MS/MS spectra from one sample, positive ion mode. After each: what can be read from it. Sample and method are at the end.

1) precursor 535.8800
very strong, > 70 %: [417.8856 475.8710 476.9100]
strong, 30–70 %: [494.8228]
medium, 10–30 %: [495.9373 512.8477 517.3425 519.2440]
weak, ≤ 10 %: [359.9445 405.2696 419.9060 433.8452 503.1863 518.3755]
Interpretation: Reads as inorganic or metal-containing ion. Eluted at 17.2 min.

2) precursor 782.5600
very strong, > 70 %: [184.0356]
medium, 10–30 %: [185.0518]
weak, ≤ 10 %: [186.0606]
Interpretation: Ion formula probably C44H79NO8P+. What was isolated is the M+2 isotope of that ion. Eluted at 17.4 min.

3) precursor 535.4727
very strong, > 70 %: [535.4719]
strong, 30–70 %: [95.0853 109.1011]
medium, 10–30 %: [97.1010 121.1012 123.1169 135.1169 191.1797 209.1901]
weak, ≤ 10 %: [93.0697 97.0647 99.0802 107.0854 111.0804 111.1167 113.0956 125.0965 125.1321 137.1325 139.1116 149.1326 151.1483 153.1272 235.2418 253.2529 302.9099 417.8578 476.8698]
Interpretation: Ion formula probably C34H63O4+. Eluted at 18.1 min.
Peak assignments: 535.4719 precursor; 253.2529 C17H33O+; 235.2418 C17H31+; 209.1901 C14H25O+; 191.1797 C14H23+; 151.1483 C11H19+; 149.1326 C11H17+; 139.1116 C9H15O+; 137.1325 C10H17+; 135.1169 C10H15+; 123.1169 C9H15+; 121.1012 C9H13+; 111.1167 C8H15+; 111.0804 C7H11O+; 109.1011 C8H13+; 107.0854 C8H11+; 99.0802 C6H11O+; 97.1010 C7H13+; 97.0647 C6H9O+; 95.0853 C7H11+; 93.0697 C7H9+

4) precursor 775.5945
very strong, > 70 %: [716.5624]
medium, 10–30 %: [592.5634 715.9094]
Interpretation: Ion formula probably C42H84N2O8P+. This scan alone may not settle the call. Eluted at 19.5 min.

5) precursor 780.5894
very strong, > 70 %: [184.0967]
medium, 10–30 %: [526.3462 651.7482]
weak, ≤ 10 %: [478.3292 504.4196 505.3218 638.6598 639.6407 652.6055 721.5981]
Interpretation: Ion formula probably C45H83NO7P+. Eluted at 20.4 min.
Peak assignments: 652.6055 C44H78NO2+ (CH5O5P lost); 504.4196 C28H59NO4P+; 478.3292 C24H49NO6P+; 184.0967 C9H14NO3+

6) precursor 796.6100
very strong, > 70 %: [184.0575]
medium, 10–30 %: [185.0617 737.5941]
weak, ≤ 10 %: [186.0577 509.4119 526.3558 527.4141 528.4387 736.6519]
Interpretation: Ion formula probably C46H85NO7P+. What was isolated is the M+2 isotope of that ion. Eluted at 21.6 min.

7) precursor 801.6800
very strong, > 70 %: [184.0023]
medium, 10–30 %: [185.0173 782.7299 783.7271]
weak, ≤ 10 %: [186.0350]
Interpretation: Ion formula probably C46H94N2O6P+. This ion alone may not settle the call. Eluted at 22.9 min.

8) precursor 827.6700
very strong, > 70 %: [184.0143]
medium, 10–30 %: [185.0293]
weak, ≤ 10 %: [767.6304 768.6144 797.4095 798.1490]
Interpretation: Ion formula probably C48H93NO7P+. What was isolated is the M+1 isotope of that ion. Eluted at 23.2 min.

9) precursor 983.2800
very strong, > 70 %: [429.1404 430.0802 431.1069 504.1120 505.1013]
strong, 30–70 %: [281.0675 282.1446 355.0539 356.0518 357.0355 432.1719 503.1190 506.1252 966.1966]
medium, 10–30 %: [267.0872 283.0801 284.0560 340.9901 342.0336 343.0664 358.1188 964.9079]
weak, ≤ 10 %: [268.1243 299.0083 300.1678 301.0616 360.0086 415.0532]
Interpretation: Ion formula probably C43H52NO25+. What was isolated is the M+1 isotope of that ion. Eluted at 24.7 min.

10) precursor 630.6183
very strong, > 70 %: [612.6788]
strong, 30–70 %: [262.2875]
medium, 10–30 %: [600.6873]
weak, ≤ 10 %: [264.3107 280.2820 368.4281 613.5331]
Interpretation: The ion is C42H80NO2+. This scan alone may not settle the call. Much of the strong signal is not assigned to this ion. Eluted at 24.8 min.

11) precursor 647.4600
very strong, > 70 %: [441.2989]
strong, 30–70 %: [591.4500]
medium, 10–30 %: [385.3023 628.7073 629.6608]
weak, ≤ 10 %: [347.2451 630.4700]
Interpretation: Ion formula probably C42H64O3P+. This scan alone may not settle the call. Eluted at 24.8 min.

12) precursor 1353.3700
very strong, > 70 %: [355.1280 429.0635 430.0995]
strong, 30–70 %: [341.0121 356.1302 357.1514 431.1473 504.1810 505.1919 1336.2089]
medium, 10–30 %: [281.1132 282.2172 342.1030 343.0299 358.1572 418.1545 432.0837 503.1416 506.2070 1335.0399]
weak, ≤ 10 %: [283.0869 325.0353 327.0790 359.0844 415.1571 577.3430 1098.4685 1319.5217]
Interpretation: Reads as siloxane background ion. This scan alone may not settle the call. Eluted at 26.5 min.

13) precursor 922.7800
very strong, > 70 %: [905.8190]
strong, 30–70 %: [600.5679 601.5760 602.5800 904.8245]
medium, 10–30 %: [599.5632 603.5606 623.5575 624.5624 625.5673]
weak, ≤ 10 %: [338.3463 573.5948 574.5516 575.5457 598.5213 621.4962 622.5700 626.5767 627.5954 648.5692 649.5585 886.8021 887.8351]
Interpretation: Ion formula probably C59H102NO6+. What was isolated is the M+2 isotope of that ion. Eluted at 26.8 min.

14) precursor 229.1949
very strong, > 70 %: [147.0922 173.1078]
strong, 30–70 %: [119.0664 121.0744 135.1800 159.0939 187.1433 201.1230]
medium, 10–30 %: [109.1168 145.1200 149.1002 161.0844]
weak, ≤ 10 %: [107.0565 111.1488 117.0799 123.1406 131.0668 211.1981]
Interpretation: Unassigned. Eluted at 28.7 min.

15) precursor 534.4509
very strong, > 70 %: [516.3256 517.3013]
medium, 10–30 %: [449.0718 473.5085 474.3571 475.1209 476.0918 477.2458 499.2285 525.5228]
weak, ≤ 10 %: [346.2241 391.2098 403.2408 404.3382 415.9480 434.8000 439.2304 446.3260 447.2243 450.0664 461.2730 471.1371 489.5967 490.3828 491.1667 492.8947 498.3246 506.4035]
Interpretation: Ion formula probably C33H60NO4+. This scan alone may not settle the call. Eluted at 32.1 min.

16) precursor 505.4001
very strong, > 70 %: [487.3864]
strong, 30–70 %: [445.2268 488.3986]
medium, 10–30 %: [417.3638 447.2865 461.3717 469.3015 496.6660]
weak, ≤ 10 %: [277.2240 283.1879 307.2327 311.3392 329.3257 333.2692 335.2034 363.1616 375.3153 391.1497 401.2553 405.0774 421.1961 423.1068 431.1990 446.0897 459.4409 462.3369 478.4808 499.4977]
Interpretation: Ion formula probably C30H53N2O4+. Eluted at 33.8 min.

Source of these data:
Mass spectrometer: LTQ Velos ETD
Run type: pooled QC
Method: LC-MS/MS lipidomics positive mode
Data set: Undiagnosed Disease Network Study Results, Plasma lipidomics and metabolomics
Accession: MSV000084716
